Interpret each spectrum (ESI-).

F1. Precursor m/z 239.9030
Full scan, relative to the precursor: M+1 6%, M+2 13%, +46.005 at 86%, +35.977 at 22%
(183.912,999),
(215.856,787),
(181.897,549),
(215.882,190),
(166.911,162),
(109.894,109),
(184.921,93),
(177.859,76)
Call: Likely inorganic or metal-containing ion. RT 226 s. Energy setting: 40.

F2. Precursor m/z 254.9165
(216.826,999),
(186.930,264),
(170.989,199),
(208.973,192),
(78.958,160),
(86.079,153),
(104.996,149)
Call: Likely inorganic or metal-containing ion. The spectrum may be mixed. RT 229 s. Energy setting: 40.

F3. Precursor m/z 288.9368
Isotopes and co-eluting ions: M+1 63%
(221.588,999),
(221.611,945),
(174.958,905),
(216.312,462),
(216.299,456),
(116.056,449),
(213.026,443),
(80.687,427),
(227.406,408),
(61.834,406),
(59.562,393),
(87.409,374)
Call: Likely inorganic or metal-containing ion. This scan alone may not settle the call. RT 228 s. Energy setting: 40.

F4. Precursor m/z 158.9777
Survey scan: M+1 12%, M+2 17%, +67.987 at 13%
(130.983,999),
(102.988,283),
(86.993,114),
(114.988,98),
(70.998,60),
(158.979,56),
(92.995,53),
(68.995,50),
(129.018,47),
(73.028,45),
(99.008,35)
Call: Likely magnesium adduct ion: MgC3H3O6-. RT 225 s. Energy setting: 40.

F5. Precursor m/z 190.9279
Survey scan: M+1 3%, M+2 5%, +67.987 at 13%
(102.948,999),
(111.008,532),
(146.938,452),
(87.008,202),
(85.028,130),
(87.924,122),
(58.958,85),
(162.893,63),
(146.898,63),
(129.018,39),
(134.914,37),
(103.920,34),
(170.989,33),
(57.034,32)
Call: Likely inorganic or metal-containing ion. RT 225 s. Energy setting: 40.

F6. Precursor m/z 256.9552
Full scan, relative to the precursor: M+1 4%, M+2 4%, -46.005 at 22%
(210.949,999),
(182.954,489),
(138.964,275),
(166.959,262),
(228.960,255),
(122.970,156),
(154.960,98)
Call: Likely inorganic or metal-containing ion. RT 226 s. Energy setting: 40.

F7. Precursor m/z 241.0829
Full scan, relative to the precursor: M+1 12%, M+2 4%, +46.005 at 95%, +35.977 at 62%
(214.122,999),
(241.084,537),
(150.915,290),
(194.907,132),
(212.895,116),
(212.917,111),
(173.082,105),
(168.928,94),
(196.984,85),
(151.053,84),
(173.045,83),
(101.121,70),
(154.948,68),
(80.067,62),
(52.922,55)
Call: Likely inorganic or metal-containing ion. This scan alone may not settle the call. RT 227 s. Energy setting: 40.

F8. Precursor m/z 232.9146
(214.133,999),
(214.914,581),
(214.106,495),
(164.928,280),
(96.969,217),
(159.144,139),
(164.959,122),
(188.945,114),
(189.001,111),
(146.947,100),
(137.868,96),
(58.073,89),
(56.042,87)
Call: Likely inorganic or metal-containing ion. This scan alone may not settle the call. The spectrum may be mixed. RT 224 s. Energy setting: 40.

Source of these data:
Organism or sample type: Triticum aestivum
MS platform: Thermo Q Exactive HF-X Orbitrap
Preparation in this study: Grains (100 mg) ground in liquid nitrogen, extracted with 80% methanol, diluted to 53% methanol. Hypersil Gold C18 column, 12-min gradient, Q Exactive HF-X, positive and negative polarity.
Run details: method: negative polarity, C18; strain: Zhoumai 22; material: grain; extract: 80% methanol; sample source: wheat grains
Study: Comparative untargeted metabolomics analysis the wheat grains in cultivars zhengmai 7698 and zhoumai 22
